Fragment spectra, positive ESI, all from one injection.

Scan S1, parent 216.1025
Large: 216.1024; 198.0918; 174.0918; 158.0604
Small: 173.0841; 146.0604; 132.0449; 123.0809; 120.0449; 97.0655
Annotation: Fragments with one fitting formula: 123.0809 C8H11O+, 97.0655 C6H9O+. No confident formula. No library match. Observed at 51.6 min.

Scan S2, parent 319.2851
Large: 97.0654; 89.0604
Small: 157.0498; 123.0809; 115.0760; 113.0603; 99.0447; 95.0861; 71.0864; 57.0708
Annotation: Fragments with one fitting formula: 115.0760 C6H11O2+, 113.0603 C6H9O2+, 99.0447 C5H7O2+, 97.0654 C6H9O+, 95.0861 C7H11+. No confident formula. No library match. Observed at 51.3 min.

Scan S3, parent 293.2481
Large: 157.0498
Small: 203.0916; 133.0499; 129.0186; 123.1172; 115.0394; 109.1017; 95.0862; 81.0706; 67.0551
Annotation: Fragments with one fitting formula: 123.1172 C9H15+, 109.1017 C8H13+, 95.0862 C7H11+. No confident formula. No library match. Observed at 51.5 min.

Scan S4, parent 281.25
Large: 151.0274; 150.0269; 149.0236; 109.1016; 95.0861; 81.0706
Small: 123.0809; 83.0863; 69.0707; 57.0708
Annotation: Fragments with one fitting formula: 95.0861 C7H11+. No confident formula. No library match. Observed at 51.4 min.

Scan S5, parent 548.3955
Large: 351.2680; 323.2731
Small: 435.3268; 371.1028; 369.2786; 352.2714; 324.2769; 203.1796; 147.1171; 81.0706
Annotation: Fragments with one fitting formula: 147.1171 C11H15+. No confident formula. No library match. Observed at 51.7 min.

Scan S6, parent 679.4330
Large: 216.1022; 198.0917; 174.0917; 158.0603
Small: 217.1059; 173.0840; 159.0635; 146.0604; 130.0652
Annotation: No confident formula. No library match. Observed at 51.6 min.

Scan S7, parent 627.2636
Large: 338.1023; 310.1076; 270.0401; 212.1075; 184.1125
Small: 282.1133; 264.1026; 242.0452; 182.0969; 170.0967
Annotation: Fragments with one fitting formula: 170.0967 C12H12N+. No confident formula. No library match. Observed at 51.6 min.

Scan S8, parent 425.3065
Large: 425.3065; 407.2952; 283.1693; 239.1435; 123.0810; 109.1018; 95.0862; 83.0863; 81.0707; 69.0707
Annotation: Fragments with one fitting formula: 123.0810 C8H11O+, 109.1018 C8H13+, 95.0862 C7H11+. No confident formula. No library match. Observed at 51.6 min.

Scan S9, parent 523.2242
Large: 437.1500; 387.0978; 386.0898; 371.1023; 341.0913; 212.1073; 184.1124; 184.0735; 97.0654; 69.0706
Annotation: Fragments with one fitting formula: 97.0654 C6H9O+. No confident formula. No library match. Observed at 51.6 min.

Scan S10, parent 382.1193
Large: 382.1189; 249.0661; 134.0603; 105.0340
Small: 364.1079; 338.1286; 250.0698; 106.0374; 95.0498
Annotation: No confident formula. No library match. Observed at 51.6 min.

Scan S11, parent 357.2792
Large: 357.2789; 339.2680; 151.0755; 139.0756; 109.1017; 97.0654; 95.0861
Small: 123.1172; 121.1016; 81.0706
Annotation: Fragments with one fitting formula: 139.0756 C8H11O2+, 123.1172 C9H15+, 121.1016 C9H13+, 109.1017 C8H13+, 97.0654 C6H9O+, 95.0861 C7H11+. No confident formula. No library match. Observed at 51.7 min.

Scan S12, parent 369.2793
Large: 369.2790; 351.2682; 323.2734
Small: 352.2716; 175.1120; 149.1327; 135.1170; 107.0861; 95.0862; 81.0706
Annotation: Fragments with one fitting formula: 149.1327 C11H17+, 135.1170 C10H15+, 107.0861 C8H11+, 95.0862 C7H11+. No confident formula. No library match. Observed at 51.3 min.

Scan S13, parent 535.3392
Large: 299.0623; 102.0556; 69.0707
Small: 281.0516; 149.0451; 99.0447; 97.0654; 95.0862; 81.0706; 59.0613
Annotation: Fragments with one fitting formula: 149.0451 C5H9O5+, 102.0556 C4H8NO2+, 99.0447 C5H7O2+, 97.0654 C6H9O+, 95.0862 C7H11+. No confident formula. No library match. Observed at 51.5 min.

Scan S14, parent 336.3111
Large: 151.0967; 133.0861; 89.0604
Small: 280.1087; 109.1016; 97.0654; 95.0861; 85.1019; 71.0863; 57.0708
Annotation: Fragments with one fitting formula: 151.0967 C6H15O4+, 133.0861 C6H13O3+, 109.1016 C8H13+, 97.0654 C6H9O+, 95.0861 C7H11+, 89.0604 C4H9O2+. No confident formula. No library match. Observed at 51.3 min.

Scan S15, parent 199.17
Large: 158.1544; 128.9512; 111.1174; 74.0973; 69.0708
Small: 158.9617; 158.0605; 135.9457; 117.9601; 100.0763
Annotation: Fragments with one fitting formula: 158.1544 C9H20NO+, 111.1174 C8H15+. No confident formula. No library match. Observed at 51.6 min.

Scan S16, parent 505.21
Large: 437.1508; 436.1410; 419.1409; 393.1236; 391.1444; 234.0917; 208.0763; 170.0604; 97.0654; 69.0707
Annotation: Fragments with one fitting formula: 97.0654 C6H9O+. No confident formula. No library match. Observed at 51.5 min.

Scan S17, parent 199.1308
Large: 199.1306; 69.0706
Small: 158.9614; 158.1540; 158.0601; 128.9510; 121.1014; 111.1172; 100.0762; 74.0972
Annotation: No confident formula. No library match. Observed at 51.8 min.

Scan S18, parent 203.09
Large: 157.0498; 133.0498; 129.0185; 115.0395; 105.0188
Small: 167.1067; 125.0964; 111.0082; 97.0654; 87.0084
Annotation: Fragments with one fitting formula: 157.0498 C7H9O4+, 133.0498 C5H9O4+, 129.0185 C5H5O4+, 125.0964 C8H13O+, 115.0395 C5H7O3+, 105.0188 C3H5O4+. No confident formula. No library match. Observed at 51.2 min.

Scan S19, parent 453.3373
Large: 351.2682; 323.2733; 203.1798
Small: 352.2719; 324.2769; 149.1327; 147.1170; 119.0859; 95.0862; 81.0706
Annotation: Fragments with one fitting formula: 149.1327 C11H17+, 147.1170 C11H15+, 119.0859 C9H11+, 95.0862 C7H11+. No confident formula. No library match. Observed at 51.8 min.

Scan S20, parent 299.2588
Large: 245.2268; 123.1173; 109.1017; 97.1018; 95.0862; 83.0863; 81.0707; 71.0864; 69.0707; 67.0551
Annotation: Fragments with one fitting formula: 123.1173 C9H15+, 109.1017 C8H13+, 97.1018 C7H13+, 95.0862 C7H11+. No confident formula. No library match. Observed at 51.2 min.

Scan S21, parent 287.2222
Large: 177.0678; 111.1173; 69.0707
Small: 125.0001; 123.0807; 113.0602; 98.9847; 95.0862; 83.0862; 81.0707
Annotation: Fragments with one fitting formula: 113.0602 C6H9O2+, 111.1173 C8H15+, 95.0862 C7H11+. No confident formula. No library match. Observed at 51.7 min.

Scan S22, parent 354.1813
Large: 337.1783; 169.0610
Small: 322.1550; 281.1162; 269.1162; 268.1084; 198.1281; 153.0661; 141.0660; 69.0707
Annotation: Fragments with one fitting formula: 169.0610 C7H9N2O3+, 153.0661 C7H9N2O2+, 141.0660 C6H9N2O2+. No confident formula. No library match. Observed at 51.3 min.

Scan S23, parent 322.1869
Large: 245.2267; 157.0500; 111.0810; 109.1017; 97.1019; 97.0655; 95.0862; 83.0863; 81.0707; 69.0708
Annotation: Fragments with one fitting formula: 111.0810 C7H11O+, 109.1017 C8H13+, 97.1019 C7H13+, 97.0655 C6H9O+, 95.0862 C7H11+. No confident formula. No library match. Observed at 51.5 min.

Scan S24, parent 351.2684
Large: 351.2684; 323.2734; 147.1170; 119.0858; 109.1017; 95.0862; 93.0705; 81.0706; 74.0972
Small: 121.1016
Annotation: Fragments with one fitting formula: 147.1170 C11H15+, 121.1016 C9H13+, 119.0858 C9H11+, 109.1017 C8H13+, 95.0862 C7H11+, 93.0705 C7H9+. No confident formula. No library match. Observed at 51.7 min.

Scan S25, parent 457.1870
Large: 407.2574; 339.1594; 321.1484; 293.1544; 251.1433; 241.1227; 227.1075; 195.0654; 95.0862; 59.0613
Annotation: Fragments with one fitting formula: 95.0862 C7H11+. No confident formula. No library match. Observed at 51.4 min.

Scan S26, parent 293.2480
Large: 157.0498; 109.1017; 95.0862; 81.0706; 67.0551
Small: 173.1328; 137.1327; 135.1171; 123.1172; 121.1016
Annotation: Fragments with one fitting formula: 137.1327 C10H17+, 135.1171 C10H15+, 123.1172 C9H15+, 121.1016 C9H13+, 109.1017 C8H13+, 95.0862 C7H11+. No confident formula. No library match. Observed at 51.8 min.

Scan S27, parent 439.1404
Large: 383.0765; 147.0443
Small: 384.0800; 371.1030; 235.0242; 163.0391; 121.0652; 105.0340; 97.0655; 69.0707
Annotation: Fragments with one fitting formula: 121.0652 C8H9O+. No confident formula. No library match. Observed at 51.6 min.

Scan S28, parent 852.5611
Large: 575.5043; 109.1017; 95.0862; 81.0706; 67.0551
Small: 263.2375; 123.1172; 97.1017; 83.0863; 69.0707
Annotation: Fragments with one fitting formula: 123.1172 C9H15+, 109.1017 C8H13+, 97.1017 C7H13+, 95.0862 C7H11+. No confident formula. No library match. Observed at 51.4 min.

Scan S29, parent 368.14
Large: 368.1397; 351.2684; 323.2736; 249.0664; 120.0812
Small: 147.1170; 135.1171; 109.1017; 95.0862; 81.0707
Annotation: Fragments with one fitting formula: 147.1170 C11H15+, 135.1171 C10H15+, 120.0812 C8H10N+, 109.1017 C8H13+, 95.0862 C7H11+. No confident formula. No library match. Observed at 51.2 min.

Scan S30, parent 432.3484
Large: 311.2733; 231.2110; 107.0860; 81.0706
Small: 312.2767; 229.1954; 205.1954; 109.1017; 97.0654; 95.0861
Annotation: Fragments with one fitting formula: 109.1017 C8H13+, 107.0860 C8H11+, 97.0654 C6H9O+, 95.0861 C7H11+. No confident formula. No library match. Observed at 51.5 min.

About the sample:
Species: Aspergillus terreus
Mass spectrometer: Q Exactive
Project: FAC-MS A terreus
MassIVE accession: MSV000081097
